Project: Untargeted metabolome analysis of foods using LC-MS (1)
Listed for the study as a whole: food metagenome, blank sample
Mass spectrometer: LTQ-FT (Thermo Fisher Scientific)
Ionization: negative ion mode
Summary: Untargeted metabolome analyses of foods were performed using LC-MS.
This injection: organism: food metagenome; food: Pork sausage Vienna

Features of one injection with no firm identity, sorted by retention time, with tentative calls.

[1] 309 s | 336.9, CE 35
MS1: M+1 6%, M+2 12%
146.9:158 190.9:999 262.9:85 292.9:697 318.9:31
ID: Reads as inorganic or metal-containing ion. Estimated probability 0.65.

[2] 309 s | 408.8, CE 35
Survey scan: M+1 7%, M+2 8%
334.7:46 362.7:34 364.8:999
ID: Reads as inorganic or metal-containing ion. Estimated probability 0.65.

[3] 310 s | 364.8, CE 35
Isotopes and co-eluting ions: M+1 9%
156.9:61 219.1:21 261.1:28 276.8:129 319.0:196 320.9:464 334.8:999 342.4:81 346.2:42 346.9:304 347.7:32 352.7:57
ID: Reads as inorganic or metal-containing ion. Estimated probability 0.65.

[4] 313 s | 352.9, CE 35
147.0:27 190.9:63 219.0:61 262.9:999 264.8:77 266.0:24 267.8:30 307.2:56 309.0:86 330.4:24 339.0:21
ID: Reads as inorganic or metal-containing ion. A better scan would help confirm this. Estimated probability 0.74.

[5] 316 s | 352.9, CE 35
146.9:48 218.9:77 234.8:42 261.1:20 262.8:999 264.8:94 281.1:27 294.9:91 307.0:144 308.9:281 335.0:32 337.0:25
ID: Reads as inorganic or metal-containing ion. Estimated probability 0.65. The spectrum may be mixed.

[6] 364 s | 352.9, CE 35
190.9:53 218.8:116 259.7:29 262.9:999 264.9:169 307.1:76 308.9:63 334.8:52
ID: Reads as inorganic or metal-containing ion. Estimated probability 0.65.

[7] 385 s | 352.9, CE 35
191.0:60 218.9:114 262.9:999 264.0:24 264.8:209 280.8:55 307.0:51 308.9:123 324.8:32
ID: Reads as inorganic or metal-containing ion. Estimated probability 0.65.

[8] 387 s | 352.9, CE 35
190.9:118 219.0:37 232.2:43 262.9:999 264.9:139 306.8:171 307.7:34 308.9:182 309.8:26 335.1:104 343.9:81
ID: Reads as inorganic or metal-containing ion. Estimated probability 0.65.

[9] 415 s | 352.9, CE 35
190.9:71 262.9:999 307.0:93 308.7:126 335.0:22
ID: Reads as inorganic or metal-containing ion. A better scan would help confirm this. Estimated probability 0.72.

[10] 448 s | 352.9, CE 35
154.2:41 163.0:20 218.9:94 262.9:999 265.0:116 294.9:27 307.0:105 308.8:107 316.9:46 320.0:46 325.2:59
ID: Reads as inorganic or metal-containing ion. Estimated probability 0.65.

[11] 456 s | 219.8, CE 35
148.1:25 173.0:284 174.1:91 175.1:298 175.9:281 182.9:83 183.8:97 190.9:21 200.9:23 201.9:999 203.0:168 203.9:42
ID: Reads as inorganic or metal-containing ion. Estimated probability 0.65.

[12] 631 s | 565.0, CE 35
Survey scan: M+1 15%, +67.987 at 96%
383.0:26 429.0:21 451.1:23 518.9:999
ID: Reads as inorganic or metal-containing ion. Estimated probability 0.65.

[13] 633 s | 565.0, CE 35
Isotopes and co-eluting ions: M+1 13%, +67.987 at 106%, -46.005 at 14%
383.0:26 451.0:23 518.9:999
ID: Reads as inorganic or metal-containing ion. Estimated probability 0.65.

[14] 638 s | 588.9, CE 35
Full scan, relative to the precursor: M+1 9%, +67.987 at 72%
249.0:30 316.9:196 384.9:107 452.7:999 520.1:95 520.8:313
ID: Reads as inorganic or metal-containing ion. Estimated probability 0.65.

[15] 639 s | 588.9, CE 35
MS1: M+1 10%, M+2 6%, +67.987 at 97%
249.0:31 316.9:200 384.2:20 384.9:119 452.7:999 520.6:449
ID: Reads as inorganic or metal-containing ion. Estimated probability 0.65.
